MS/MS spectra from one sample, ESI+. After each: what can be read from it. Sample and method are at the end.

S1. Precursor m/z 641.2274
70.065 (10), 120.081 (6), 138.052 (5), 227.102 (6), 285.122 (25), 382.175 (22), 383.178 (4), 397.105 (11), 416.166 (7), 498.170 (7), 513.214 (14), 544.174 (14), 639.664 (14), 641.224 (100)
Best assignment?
Ion formula probably C29H38N4NaO9S+. Confidence 0.61. It comes off at 6.9 min.
Peaks:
  70.065 = C4H8N+
  120.081 = C8H10N+
  138.052 = C5H9NNaO2+
  227.102 = C10H15N2O4+
  641.224 = precursor

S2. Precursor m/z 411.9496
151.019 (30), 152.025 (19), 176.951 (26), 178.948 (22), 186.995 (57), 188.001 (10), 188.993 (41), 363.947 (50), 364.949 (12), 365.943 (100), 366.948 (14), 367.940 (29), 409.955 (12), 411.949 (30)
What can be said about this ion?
Mass differences fit CH2O2 to 365.943. It comes off at 7.1 min.

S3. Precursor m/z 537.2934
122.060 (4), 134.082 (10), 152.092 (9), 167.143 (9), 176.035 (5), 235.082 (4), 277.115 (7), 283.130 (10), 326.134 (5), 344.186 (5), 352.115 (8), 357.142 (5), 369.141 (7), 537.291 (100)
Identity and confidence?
By mass alone: 167.143 C11H19O+, 152.092 C5H14NO4+, 134.082 C5H12NO3+, 122.060 C7H8NO+. Candidate ion formulas, none certain: C26H41N4O8+, score 0.33. It comes off at 7.1 min.

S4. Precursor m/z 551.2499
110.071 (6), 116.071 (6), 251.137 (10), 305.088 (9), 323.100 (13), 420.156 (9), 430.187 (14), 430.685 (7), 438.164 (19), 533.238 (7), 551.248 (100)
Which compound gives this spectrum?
Ion C27H36N4NaO7+, likely [M+Na]+ of C27H36N4O7; structure open. This scan alone may not settle the call. Confidence 0.80. It comes off at 7.2 min.
Peaks:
  110.071 = C5H8N3+
  116.071 = C5H10NO2+
  251.137 = C11H20N2NaO3+
  305.088 = C13H13N4O5+
  323.100 = C16H16N2NaO4+
  430.187 = C23H28NO7+
  438.164 = C21H25N3NaO6+
  533.238 = C27H34N4NaO6+ loss of H2O
  551.248 = precursor

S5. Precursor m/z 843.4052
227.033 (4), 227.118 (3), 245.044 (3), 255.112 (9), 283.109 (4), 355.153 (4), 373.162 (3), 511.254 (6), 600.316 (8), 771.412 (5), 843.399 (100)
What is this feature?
Ion C41H56N8NaO10+, likely [M+Na]+ of C41H56N8O10; structure open. This ion alone may not settle the call. Confidence 0.78. It comes off at 7.2 min.
Peaks:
  227.118 = C14H15N2O+
  255.112 = C15H15N2O2+
  843.399 = precursor

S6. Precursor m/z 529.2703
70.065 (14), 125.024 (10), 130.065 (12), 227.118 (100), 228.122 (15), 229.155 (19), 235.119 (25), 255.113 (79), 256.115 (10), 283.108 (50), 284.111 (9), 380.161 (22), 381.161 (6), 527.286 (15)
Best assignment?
By mass alone: 130.065 C9H8N+, 125.024 C6H5O3+, 70.065 C4H8N+. Candidate ion formulas, none certain: C24H41N4O7S+, score 0.14. It comes off at 7.2 min.

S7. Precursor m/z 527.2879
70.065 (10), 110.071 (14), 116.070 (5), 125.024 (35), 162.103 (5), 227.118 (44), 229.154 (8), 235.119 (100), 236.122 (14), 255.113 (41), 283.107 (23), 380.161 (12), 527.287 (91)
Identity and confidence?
By mass alone: 125.024 C6H5O3+, 116.070 C5H10NO2+, 110.071 C5H8N3+, 70.065 C4H8N+. Candidate ion formulas, none certain: C28H39N4O6+, score 0.27. It comes off at 7.2 min.

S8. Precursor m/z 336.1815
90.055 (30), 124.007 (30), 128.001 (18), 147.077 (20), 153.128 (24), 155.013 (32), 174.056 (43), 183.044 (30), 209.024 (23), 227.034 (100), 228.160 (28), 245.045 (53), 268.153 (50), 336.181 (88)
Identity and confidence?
By mass alone: 153.128 C10H17O+, 147.077 C5H11N2O3+, 90.055 C3H8NO2+. It comes off at 7.3 min.

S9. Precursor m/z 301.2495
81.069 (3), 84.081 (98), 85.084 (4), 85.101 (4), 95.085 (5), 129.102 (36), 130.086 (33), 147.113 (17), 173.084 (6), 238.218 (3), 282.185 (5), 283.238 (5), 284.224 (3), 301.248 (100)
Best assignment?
[M+H]+ of C16H32N2O3; best candidate, uncertain: Lys-C10:0, CCCCCCCCCC(=O)NC(CCCCN)C(=O)O. Likely class: Carboxylic acids and derivatives. Confidence 0.65. It comes off at 7.3 min.
Peaks:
  84.081 = C5H10N+
  85.101 = C6H13+
  95.085 = C7H11+
  129.102 = C6H13N2O+
  130.086 = C6H12NO2+
  147.113 = C6H15N2O2+
  283.238 = C16H31N2O2+ loss of H2O
  301.248 = precursor
Possible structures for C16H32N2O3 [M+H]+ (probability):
  Lys-C10:0, CCCCCCCCCC(=O)NC(CCCCN)C(=O)O, p=0.65
  something else, p=0.35

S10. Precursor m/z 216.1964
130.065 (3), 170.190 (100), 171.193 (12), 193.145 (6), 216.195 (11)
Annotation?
Ion C12H26NO2+, likely [M+H]+ of C12H25NO2; structure open. Likely class: Carboxylic acids and derivatives. Confidence 0.87. It comes off at 7.4 min.
Peaks:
  170.190 = C11H24N+ loss of CH2O2
  216.195 = precursor

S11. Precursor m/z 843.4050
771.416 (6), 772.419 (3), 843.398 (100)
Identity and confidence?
Ion C41H56N8NaO10+, likely [M+Na]+ of C41H56N8O10; structure open. This ion alone may not settle the call. Confidence 0.83. It comes off at 7.4 min.
Peaks:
  771.416 = C39H56N8NaO7+ loss of C2O3
  843.398 = precursor

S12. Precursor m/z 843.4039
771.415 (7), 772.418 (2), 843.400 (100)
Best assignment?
Ion C41H56N8NaO10+, likely [M+Na]+ of C41H56N8O10; structure open. Likely class: Carboxylic acids and derivatives. This ion alone may not settle the call. Confidence 0.85. It comes off at 7.5 min.
Peaks:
  771.415 = C39H56N8NaO7+ loss of C2O3
  843.400 = precursor

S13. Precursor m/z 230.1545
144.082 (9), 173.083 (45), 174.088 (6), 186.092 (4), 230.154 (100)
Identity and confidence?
[M+H]+ of C15H19NO; best candidate, uncertain: 3-Methyl-2-pentyl-1H-quinolin-4-one, CCCCCc1[nH]c2ccccc2c(=O)c1C. Likely class: Quinolines and derivatives. Confidence 0.61. It comes off at 7.8 min.
Peaks:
  144.082 = C10H10N+ loss of C5H10O
  173.083 = C11H11NO+•
  186.092 = C12H12NO+ loss of C3H8
  230.154 = precursor
Possible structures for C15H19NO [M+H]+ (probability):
  3-Methyl-2-pentyl-1H-quinolin-4-one, CCCCCc1[nH]c2ccccc2c(=O)c1C, p=0.61
  1-Methyl-2-pentyl-4(1H)-quinolinone, CCCCCc1cc(=O)c2ccccc2n1C, p=0.04
  2-methyl-3-pentyl-1H-quinolin-4-one, CCCCCc1c(C)[nH]c2ccccc2c1=O, p=0.04
  something else, p=0.31

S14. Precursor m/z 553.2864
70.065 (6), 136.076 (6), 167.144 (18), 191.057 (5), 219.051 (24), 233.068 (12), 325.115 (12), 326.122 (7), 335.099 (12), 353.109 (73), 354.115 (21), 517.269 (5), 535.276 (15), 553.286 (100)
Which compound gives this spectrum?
Mass differences fit H2O to 535.276. By mass alone: 167.144 C11H19O+, 136.076 C8H10NO+, 70.065 C4H8N+. Candidate ion formulas, none certain: C24H42N4NaO9+, score 0.21. It comes off at 7.9 min.

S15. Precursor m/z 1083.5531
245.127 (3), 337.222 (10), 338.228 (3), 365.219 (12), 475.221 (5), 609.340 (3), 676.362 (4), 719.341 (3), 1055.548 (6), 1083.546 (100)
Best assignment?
Ion formula probably C55H75N10O13+. Confidence 0.61. It comes off at 8.0 min.
Peaks:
  245.127 = C12H15N5O+•
  1083.546 = precursor

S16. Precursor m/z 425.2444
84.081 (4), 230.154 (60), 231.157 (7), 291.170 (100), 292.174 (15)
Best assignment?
Ion formula probably C25H33N2O4+. Confidence 0.60. It comes off at 8.0 min.
Peaks:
  84.081 = C5H10N+
  230.154 = C15H20NO+
  291.170 = C16H23N2O3+

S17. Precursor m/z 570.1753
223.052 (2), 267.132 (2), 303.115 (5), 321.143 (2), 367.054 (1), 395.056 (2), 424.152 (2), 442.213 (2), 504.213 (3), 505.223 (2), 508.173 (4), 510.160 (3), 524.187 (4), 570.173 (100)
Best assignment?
[M+Na]+ of C23H37N3O6S3; probably Burkholdac B, CCC(C)C1NC(=O)C2CSSCCC=CC(CC(=O)NC(CCSC)C(=O)N2)OC(=O)CC1O or a near isomer. Confidence 0.81. It comes off at 8.1 min.
Peaks:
  267.132 = C11H20N2NaO4+
  442.213 = C22H33N3NaO3S+
  504.213 = C23H35N3NaO6S+ loss of H2S2
  505.223 = C23H36N3NaO6S+•
  508.173 = C22H35N3NaO3S3+ loss of CH2O3
  524.187 = C22H35N3NaO6S2+ loss of CH2S
  570.173 = precursor
Possible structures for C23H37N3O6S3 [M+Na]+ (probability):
  Burkholdac B, CCC(C)C1NC(=O)C2CSSCCC=CC(CC(=O)NC(CCSC)C(=O)N2)OC(=O)CC1O, p=0.30
  CSCCC1NC(=O)CC2C=CCCSSCC(NC1=O)C(=O)NC(CC(C)C)C(O)CC(=O)O2, p=0.11
  something else, p=0.59

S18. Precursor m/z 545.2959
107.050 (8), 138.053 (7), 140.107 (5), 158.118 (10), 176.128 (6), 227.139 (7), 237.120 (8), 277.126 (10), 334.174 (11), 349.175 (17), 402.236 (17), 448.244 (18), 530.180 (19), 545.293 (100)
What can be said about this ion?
Ion C26H42N4NaO7+, likely [M+Na]+ of C26H42N4O7; structure open. Confidence 0.98. It comes off at 8.2 min.
Peaks:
  107.050 = C7H7O+
  138.053 = C5H9NNaO2+
  140.107 = C8H14NO+
  158.118 = C8H16NO2+
  176.128 = C8H18NO3+
  227.139 = C11H19N2O3+
  277.126 = C10H22NaO7+
  334.174 = C15H25N3NaO4+
  402.236 = C20H33N3NaO4+
  545.293 = precursor

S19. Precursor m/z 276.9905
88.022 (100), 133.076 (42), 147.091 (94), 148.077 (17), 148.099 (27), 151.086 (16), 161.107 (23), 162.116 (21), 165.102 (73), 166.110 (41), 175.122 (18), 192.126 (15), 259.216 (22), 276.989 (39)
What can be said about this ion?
No annotation. It comes off at 8.8 min.

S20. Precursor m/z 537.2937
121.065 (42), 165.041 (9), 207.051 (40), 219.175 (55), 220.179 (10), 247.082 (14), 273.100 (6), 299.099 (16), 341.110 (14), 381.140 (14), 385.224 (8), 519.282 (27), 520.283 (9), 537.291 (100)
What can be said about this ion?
Ion C26H41N4O8+, likely [M+H]+ of C26H40N4O8; structure open. Confidence 0.72. It comes off at 9.0 min.
Peaks:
  121.065 = C8H9O+
  165.041 = C6H5N4O2+
  207.051 = C8H7N4O3+
  219.175 = C15H23O+
  273.100 = C15H15NO4+•
  299.099 = C11H15N4O6+
  341.110 = C13H17N4O7+
  381.140 = C16H21N4O7+
  385.224 = C21H29N4O3+
  519.282 = C26H39N4O7+ loss of H2O
  537.291 = precursor

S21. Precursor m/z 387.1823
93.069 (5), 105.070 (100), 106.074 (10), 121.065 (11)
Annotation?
[M+H]+ of C22H26O6; best candidate, uncertain: Cc1ccc(C2OC3COC(c4ccc(C)cc4)OC3C(C(O)CO)O2)cc1. Confidence 0.51. It comes off at 9.1 min.
Peaks:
  93.069 = C7H9+
  105.070 = C8H9+
  121.065 = C8H9O+
Possible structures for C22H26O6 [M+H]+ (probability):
  Cc1ccc(C2OC3COC(c4ccc(C)cc4)OC3C(C(O)CO)O2)cc1, p=0.51
  Cc1ccc(C2OCC(C3OC(c4ccc(C)cc4)OC3C(O)CO)O2)cc1, p=0.05
  Cc1ccc(C2OCC(C(O)C(O)C3COC(c4ccc(C)cc4)O3)O2)cc1, p=0.04
  something else, p=0.40

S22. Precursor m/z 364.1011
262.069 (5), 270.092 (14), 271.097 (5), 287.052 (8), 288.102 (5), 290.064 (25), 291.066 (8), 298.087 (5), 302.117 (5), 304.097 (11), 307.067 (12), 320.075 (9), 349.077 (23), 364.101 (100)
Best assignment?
Ion C21H18NO3S+, likely [M+H]+ of C21H17NO3S; structure open. Confidence 0.88. It comes off at 9.4 min.
Peaks:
  262.069 = C17H12NS+
  270.092 = C19H12NO+ loss of C2H6O2S
  287.052 = C19H11OS+ loss of C2H7NO2
  288.102 = C19H14NO2+ loss of C2H4OS
  290.064 = C18H12NOS+ loss of C3H6O2
  298.087 = C20H12NO2+ loss of CH6OS
  302.117 = C20H16NO2+ loss of CH2OS
  304.097 = C19H14NO3+ loss of C2H4S
  307.067 = C18H13NO2S+•
  320.075 = C19H14NO2S+ loss of C2H4O
  349.077 = C20H15NO3S+•
  364.101 = precursor

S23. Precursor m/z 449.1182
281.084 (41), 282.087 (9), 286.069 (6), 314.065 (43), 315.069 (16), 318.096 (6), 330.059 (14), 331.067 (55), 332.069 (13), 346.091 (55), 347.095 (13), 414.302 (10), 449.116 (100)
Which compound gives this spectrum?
Ion formula probably C24H21N2O5S+. Confidence 0.70. It comes off at 9.4 min.
Peaks:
  286.069 = C19H12NS+
  318.096 = C20H16NOS+
  330.059 = C20H12NO2S+
  331.067 = C20H13NO2S+•
  346.091 = C21H16NO2S+
  449.116 = precursor

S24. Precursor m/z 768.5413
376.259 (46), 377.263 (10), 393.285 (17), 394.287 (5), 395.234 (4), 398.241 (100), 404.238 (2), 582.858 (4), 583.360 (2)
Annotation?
[2M+NH4]+ of C21H33N3O3; best candidate, uncertain: CC(C)(C)C(=O)Nc1cc(NC(=O)C(C)(C)C)cc(NC(=O)C(C)(C)C)c1. This ion alone may not settle the call. Confidence 0.61. It comes off at 9.6 min.
Peaks:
  376.259 = C21H34N3O3+
  393.285 = C21H37N4O3+
  395.234 = C24H31N2O3+

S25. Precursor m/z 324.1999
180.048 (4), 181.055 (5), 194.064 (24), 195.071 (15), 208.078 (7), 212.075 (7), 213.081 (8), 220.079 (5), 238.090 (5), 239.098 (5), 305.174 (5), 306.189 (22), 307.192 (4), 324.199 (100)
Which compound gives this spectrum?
Ion formula probably C18H30NO2S+. Confidence 0.72. It comes off at 9.7 min.
Peaks:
  180.048 = C9H10NOS+
  181.055 = C9H11NOS+•
  194.064 = C10H12NOS+
  195.071 = C10H13NOS+•
  212.075 = C10H14NO2S+
  213.081 = C10H15NO2S+•
  238.090 = C12H16NO2S+ loss of C6H14
  239.098 = C12H17NO2S+•
  306.189 = C18H28NOS+ loss of H2O
  324.199 = precursor

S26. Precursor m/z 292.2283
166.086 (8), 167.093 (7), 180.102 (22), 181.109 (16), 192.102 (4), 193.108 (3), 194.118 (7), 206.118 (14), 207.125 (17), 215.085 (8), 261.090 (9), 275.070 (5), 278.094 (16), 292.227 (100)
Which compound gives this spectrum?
Ion C18H30NO2+, likely [M+H]+ of C18H29NO2; structure open. Confidence 0.83. It comes off at 9.7 min.
Peaks:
  166.086 = C9H12NO2+
  167.093 = C9H13NO2+•
  180.102 = C10H14NO2+
  192.102 = C11H14NO2+
  194.118 = C11H16NO2+ loss of C7H14
  206.118 = C12H16NO2+ loss of C6H14
  207.125 = C12H17NO2+•
  292.227 = precursor
Possible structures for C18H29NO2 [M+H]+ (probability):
  CCCCCC(C)=CCc1nc(O)c(C)c(O)c1CCC, p=0.24
  something else, p=0.76

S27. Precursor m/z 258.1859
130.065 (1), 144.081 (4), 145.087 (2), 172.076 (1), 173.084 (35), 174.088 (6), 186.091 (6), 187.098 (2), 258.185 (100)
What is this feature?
[M+H]+ of C17H23NO, probably HMHQ, CCCCCCCc1[nH]c2ccccc2c(=O)c1C. Confidence 0.83. It comes off at 9.8 min.
Peaks:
  144.081 = C10H10N+
  173.084 = C11H11NO+•
  186.091 = C12H12NO+ from *CCc1[nH]c2ccccc2c(=O)c1C
  258.185 = precursor
Possible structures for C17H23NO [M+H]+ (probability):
  HMHQ, CCCCCCCc1[nH]c2ccccc2c(=O)c1C, p=0.83
  something else, p=0.17

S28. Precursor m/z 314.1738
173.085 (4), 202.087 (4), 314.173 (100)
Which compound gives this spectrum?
[M+Na]+ of C17H25NO3; best candidate, uncertain: Phe-C8:0, CCCCCCCC(=O)NC(Cc1ccccc1)C(=O)O. Likely class: Carboxylic acids and derivatives. This ion alone may not settle the call. Confidence 0.67. It comes off at 9.8 min.
Peaks:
  202.087 = C12H12NO2+
  314.173 = precursor

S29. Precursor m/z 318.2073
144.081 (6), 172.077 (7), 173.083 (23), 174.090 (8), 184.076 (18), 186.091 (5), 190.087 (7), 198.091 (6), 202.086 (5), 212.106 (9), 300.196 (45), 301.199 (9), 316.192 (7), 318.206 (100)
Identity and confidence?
Mass differences fit H2O to 300.196. Candidate ion formulas, none certain: C19H28NO3+, score 0.94. Top candidate: [M+H]+ of C19H27NO3. If C19H28NO3+: fragments: 300.196 C19H26NO2+, 202.086 C12H12NO2+, 190.087 C11H12NO2+, 186.091 C12H12NO+, 172.077 C11H10NO+, 144.081 C10H10N+. It comes off at 9.8 min.

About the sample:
Organism: Burkholderia
Acquired on: impact
Strain: Burkholderia multivorans CF-1
Medium: LB
Time: 48 h
Extract: solid-phase extraction
Data set: Burkholderia trimethoprim LB
